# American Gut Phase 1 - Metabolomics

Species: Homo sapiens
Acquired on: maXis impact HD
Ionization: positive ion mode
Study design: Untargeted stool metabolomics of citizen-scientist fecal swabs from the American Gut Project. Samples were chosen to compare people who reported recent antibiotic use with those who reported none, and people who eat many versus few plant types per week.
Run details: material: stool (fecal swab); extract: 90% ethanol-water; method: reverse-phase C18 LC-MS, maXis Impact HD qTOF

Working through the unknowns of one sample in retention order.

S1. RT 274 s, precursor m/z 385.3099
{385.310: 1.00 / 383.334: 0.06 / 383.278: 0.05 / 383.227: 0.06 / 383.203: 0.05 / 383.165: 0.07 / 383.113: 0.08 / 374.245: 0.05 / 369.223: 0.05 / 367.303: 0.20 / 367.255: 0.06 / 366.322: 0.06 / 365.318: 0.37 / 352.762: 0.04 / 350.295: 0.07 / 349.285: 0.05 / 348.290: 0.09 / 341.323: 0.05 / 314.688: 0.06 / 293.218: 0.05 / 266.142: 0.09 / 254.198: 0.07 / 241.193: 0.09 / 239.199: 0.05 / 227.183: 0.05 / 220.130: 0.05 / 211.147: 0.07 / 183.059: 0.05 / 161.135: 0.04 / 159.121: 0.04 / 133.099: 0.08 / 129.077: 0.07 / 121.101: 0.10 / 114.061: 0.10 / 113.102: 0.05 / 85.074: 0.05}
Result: Tentative composition C26H41O2+. A better scan would help confirm this.

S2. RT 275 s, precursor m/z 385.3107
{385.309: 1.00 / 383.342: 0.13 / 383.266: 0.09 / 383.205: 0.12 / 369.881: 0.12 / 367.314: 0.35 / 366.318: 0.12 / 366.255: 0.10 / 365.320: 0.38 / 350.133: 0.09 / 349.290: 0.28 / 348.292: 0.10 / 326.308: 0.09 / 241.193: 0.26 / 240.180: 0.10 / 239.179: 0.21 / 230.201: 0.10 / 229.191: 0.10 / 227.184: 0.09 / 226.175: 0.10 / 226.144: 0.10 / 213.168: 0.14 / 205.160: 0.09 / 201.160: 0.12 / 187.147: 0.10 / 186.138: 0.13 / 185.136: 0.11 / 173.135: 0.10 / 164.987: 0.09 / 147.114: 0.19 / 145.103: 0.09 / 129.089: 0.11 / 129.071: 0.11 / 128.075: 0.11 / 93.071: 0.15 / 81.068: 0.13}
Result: Tentative composition C26H41O2+. A better scan would help confirm this. Much of the strong signal is not assigned to this ion.

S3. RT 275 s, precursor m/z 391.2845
{391.284: 0.07 "C24H39O4+ (precursor)" / 374.271: 0.08 / 373.274: 0.32 "C24H37O3+ (H2O lost)" / 356.269: 0.25 / 355.263: 1.00 "C24H35O2+ (2 H2O lost)" / 338.260: 0.05 / 337.258: 0.12 / 327.263: 0.06 / 319.241: 0.07 "C24H31+ (H8O4 lost)" / 309.255: 0.05 / 223.152: 0.04 / 213.163: 0.06 "C16H21+" / 211.149: 0.06 "C16H19+" / 207.141: 0.07 / 201.171: 0.07 / 199.143: 0.06 / 195.139: 0.04 "C12H19O2+" / 189.129: 0.05 / 187.146: 0.06 / 185.134: 0.07 / 181.120: 0.05 / 165.128: 0.04 "C11H17O+" / 163.147: 0.07 / 161.131: 0.11 / 147.119: 0.16 / 133.101: 0.10 "C10H13+" / 121.101: 0.13 "C9H13+" / 81.071: 0.06}
Result: Composition C24H39O4+; not identified further. A better scan would help confirm this.

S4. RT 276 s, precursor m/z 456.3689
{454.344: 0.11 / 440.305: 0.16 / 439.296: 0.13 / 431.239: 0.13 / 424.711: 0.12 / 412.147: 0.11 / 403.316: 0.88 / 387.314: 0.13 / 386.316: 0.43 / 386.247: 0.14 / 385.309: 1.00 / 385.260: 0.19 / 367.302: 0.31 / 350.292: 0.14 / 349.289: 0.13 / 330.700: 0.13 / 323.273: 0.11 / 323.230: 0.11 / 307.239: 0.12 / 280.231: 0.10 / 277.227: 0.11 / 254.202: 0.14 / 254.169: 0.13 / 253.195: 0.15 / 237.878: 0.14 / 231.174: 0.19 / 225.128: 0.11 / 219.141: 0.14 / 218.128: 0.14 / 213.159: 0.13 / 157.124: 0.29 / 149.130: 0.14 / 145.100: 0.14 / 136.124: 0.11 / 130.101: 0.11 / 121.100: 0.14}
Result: Tentative composition C26H50NO5+.

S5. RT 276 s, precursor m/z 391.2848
{391.289: 0.15 "C24H39O4+ (precursor)" / 374.279: 0.06 / 373.275: 0.33 / 371.254: 0.06 / 357.271: 0.05 / 356.264: 0.21 / 355.264: 1.00 "C24H35O2+ (2 H2O lost)" / 355.213: 0.05 / 338.258: 0.05 / 337.253: 0.31 "C24H33O+ (3 H2O lost)" / 319.238: 0.06 / 309.252: 0.06 / 227.143: 0.07 / 213.162: 0.07 / 199.150: 0.05 / 193.122: 0.04 "C12H17O2+" / 173.133: 0.07 "C13H17+" / 161.133: 0.05 "C12H17+" / 159.116: 0.10 "C12H15+" / 149.135: 0.05 / 147.116: 0.07 "C11H15+" / 145.100: 0.07 "C11H13+" / 137.102: 0.04 / 135.114: 0.05 / 133.104: 0.05 / 131.088: 0.05 / 123.043: 0.05 / 95.088: 0.04}
Result: Composition C24H39O4+; not identified further. A better scan would help confirm this.

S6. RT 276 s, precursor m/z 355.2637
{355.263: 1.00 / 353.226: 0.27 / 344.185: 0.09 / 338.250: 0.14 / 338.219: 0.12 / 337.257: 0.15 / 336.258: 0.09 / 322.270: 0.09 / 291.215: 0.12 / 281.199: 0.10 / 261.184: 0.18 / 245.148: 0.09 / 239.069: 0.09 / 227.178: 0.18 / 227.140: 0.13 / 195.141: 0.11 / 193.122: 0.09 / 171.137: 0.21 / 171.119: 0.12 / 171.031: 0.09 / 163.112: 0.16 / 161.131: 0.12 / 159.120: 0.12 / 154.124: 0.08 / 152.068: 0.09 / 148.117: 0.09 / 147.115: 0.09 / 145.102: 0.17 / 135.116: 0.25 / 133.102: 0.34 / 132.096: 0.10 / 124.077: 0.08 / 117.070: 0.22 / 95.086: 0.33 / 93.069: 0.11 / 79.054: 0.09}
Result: Tentative composition C24H35O2+.

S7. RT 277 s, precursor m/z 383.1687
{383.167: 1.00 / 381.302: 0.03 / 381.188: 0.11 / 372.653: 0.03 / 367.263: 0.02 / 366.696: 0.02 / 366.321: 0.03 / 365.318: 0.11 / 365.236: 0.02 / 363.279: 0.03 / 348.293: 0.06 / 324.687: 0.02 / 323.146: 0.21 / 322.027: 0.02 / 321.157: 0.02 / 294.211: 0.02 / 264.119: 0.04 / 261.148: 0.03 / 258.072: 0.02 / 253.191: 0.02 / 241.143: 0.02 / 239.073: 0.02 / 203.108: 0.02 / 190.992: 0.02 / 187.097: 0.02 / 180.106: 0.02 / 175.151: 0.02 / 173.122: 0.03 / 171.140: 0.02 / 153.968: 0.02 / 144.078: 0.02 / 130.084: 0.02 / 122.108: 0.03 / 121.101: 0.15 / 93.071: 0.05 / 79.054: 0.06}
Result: Tentative composition C17H28NaO8+. A better scan would help confirm this.

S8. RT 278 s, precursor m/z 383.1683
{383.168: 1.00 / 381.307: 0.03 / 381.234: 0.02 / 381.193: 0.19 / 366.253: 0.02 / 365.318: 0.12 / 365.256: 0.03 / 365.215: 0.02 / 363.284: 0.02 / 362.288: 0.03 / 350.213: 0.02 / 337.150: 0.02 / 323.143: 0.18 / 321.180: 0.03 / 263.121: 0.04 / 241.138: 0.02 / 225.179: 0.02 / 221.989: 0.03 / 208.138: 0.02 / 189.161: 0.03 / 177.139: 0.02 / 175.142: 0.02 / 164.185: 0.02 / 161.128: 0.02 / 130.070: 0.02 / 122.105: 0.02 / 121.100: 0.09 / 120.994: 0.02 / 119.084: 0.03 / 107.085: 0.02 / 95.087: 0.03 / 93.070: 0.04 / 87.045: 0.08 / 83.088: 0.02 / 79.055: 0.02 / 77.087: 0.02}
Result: Tentative composition C17H28NaO8+. A better scan would help confirm this.

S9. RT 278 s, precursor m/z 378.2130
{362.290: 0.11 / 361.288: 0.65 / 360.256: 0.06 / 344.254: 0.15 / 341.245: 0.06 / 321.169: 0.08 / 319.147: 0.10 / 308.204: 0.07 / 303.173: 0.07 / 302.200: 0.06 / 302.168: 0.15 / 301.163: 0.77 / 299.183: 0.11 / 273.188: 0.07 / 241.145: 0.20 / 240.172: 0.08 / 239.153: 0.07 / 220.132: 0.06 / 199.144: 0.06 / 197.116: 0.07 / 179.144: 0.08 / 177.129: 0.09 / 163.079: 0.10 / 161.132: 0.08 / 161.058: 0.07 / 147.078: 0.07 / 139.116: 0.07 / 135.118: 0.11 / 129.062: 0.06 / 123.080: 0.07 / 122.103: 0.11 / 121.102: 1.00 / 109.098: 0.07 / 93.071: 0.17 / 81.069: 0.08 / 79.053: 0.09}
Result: Tentative composition C17H32NO8+. A better scan would help confirm this.

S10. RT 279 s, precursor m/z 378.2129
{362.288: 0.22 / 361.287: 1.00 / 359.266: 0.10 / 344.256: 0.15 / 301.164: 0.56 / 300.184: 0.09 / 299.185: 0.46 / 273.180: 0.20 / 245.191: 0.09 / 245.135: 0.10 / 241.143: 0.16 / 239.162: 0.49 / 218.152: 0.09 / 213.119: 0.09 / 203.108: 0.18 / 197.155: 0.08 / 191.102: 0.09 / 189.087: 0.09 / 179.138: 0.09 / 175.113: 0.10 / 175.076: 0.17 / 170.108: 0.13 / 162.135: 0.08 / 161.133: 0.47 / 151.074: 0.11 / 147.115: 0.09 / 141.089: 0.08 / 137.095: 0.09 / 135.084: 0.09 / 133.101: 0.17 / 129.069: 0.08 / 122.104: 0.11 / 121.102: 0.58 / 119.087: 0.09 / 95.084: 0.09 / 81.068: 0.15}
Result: Tentative composition C17H32NO8+. A better scan would help confirm this.

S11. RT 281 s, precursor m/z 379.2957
{379.296: 1.00 "C22H39N2O3+ (precursor)" / 363.293: 0.04 / 362.286: 0.13 / 361.285: 0.77 "C22H37N2O2+ (H2O lost)" / 345.262: 0.06 / 344.255: 0.22 / 321.162: 0.04 / 319.158: 0.05 / 309.173: 0.04 / 299.188: 0.04 / 273.185: 0.10 / 263.243: 0.04 / 255.172: 0.10 / 247.206: 0.04 "C17H27O+" / 245.190: 0.06 "C17H25O+" / 203.107: 0.05 "C13H15O2+" / 189.135: 0.04 / 175.113: 0.04 "C12H15O+" / 175.075: 0.06 "C11H11O2+" / 164.074: 0.04 / 163.072: 0.06 / 162.136: 0.05 / 161.137: 0.04 / 147.081: 0.06 "C10H11O+" / 146.107: 0.04 / 143.086: 0.04 "C11H11+" / 137.132: 0.04 "C10H17+" / 133.102: 0.04 "C10H13+" / 131.082: 0.04 "C5H11N2O2+" / 122.104: 0.04 / 121.102: 0.24 "C9H13+" / 119.086: 0.07 "C9H11+" / 117.070: 0.05 "C9H9+" / 109.099: 0.04 / 105.070: 0.09 "C8H9+" / 81.072: 0.09}
Result: Tentative composition C22H39N2O3+.

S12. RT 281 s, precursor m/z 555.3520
{553.307: 0.05 / 553.251: 0.05 / 552.431: 0.06 / 541.404: 0.05 / 444.310: 0.04 / 375.291: 0.12 "C24H39O3+" / 358.282: 0.22 / 357.280: 1.00 "C24H37O2+" / 339.267: 0.06 / 281.263: 0.05 / 276.202: 0.05 / 247.175: 0.05 / 243.205: 0.04 / 215.179: 0.06 "C16H23+" / 211.146: 0.05 / 210.122: 0.04 / 201.163: 0.05 / 189.166: 0.09 / 181.123: 0.04 "C11H17O2+" / 175.151: 0.06 / 163.061: 0.04 "C6H11O5+" / 161.128: 0.08 / 124.075: 0.04}
Result: Ion C30H51O9+, likely [M+H]+ of C30H50O9; structure open.
Candidates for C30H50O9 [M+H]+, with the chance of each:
- chenodeoxycholic acid-3-O-glucoside, CC(CCC(=O)O)C1CCC2C3C(O)CC4CC(OC5OC(CO)C(O)C(O)C5O)CCC4(C)C3CCC12C: 14%
- CC(CCC(=O)O)C1CCC2C3CCC4CC(OC5OC(CO)C(O)C(O)C5O)CCC4(C)C3CC(O)C12C: 13%
- none of these: 73%

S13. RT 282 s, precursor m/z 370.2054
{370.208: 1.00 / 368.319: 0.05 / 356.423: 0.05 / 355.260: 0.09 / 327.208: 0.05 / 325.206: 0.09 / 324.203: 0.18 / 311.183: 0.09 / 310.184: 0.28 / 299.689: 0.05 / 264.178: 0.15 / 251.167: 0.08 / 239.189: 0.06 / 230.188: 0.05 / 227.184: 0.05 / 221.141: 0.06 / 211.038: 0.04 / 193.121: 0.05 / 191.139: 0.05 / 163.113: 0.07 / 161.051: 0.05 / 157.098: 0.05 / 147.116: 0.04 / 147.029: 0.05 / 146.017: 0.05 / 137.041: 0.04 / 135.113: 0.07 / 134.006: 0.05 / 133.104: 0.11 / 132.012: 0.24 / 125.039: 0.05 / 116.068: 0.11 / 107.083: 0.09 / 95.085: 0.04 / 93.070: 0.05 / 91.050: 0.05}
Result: Mass differences fit C2H4O2 to 310.184. By mass alone: 157.098 C7H13N2O2+, 147.116 C11H15+, 135.113 C5H15N2O2+, 95.085 C7H11+, 93.070 C7H9+.

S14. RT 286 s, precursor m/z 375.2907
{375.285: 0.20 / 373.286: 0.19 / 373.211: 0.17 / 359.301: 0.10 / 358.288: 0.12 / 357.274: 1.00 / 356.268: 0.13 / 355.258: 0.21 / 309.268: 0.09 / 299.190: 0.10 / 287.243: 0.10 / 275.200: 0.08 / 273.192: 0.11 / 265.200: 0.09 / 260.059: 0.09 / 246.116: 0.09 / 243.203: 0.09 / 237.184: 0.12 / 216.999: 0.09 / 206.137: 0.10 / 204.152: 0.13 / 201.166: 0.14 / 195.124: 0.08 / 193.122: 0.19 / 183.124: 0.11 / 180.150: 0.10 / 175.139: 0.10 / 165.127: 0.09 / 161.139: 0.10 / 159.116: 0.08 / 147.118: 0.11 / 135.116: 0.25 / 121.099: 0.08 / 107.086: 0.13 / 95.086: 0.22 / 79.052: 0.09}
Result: Composition C24H39O3+; not identified further. A better scan would help confirm this. Much of the strong signal is not assigned to this ion.

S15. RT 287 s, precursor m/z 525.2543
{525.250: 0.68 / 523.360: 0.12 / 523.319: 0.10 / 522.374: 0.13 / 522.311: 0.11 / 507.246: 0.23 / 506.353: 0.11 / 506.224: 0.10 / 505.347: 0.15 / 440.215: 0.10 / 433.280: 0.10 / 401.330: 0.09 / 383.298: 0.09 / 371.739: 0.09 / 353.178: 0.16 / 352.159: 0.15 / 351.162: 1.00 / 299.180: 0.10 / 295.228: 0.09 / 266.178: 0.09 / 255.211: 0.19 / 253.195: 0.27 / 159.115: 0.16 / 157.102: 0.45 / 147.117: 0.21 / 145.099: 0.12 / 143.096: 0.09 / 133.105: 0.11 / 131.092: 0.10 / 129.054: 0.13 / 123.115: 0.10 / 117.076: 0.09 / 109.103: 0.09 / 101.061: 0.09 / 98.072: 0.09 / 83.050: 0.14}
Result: By mass alone: 147.117 C11H15+, 129.054 C6H9O3+, 98.072 C4H8N3+.

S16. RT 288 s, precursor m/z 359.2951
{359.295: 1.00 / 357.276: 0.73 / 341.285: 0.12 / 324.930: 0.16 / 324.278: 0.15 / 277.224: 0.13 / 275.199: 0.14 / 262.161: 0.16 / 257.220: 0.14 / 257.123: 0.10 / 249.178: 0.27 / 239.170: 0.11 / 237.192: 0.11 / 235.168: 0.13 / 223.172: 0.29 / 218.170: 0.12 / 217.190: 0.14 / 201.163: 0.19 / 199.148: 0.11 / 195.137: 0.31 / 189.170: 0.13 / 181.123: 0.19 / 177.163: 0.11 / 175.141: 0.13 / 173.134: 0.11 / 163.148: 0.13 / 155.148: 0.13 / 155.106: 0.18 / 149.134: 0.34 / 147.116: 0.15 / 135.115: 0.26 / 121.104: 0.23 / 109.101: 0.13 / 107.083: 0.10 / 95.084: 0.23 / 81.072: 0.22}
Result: Tentative composition C24H39O2+.
